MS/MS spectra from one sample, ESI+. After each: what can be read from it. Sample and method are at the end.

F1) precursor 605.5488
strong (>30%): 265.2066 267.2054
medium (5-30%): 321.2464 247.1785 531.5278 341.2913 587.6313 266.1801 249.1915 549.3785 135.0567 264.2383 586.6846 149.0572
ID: The ion is C39H73O4+. A better scan would help confirm this. Much of the strong signal is not assigned to this ion. RT = 3124 s

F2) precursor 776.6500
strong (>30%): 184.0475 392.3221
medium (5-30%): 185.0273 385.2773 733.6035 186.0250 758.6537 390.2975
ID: Ion formula probably C44H91NO7P+. A better scan would help confirm this. Much of the strong signal is not assigned to this ion. RT = 3141 s

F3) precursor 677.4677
strong (>30%): 565.3434 [C35H50O4P+]
medium (5-30%): 509.2806 [C31H42O4P+] 439.2027 [C26H32O4P+] 621.4056 [C39H58O4P+ (loss of C4H8)] 383.1396 [C22H24O4P+]
ID: Ion formula probably C43H66O4P+. RT = 3142 s

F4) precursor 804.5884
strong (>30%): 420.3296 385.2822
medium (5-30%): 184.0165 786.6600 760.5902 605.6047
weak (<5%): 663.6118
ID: The ion is C47H83NO7P+. A better scan would help confirm this. RT = 3144 s

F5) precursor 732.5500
strong (>30%): 184.0513
medium (5-30%): 365.2786 591.6061 364.2486 [C21H34NO4+] 366.2639 [C21H36NO4+] 714.6304 368.3333
weak (<5%): 369.4072 [C25H53O+] 393.3029 367.2899
ID: Tentatively the lipid PE 35:1 (C40H78NO8P, [M+H]+). A better scan would help confirm this. RT = 3152 s

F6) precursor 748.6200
strong (>30%): 184.0273 [C8H9O3P+•]
medium (5-30%): 364.2598 [C18H39NO4P+] 184.9990 [C7H6O4P+] 607.6086 385.2771
weak (<5%): 186.0185 730.5641
ID: Probably PE O-37:0, C42H86NO7P, as [M+H]+. A better scan would help confirm this. RT = 3153 s

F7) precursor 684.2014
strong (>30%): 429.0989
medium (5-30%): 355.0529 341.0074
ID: Reads as siloxane background ion. A better scan would help confirm this. RT = 3155 s

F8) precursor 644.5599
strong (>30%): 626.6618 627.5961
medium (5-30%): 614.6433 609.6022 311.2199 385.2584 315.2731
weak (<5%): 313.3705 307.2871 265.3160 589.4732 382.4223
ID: Ion formula probably C41H74NO4+. A better scan would help confirm this. Much of the strong signal is not assigned to this ion. RT = 3159 s

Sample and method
Organism or sample type: Homo sapiens
Instrument: LTQ Orbitrap Velos
Preparation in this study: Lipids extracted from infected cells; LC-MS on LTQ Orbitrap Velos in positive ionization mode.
Treatment: icSARS-CoV infection
Material: cells
Time: 72 h post-infection
Strain: 2B4
Dose: MOI 5
Method: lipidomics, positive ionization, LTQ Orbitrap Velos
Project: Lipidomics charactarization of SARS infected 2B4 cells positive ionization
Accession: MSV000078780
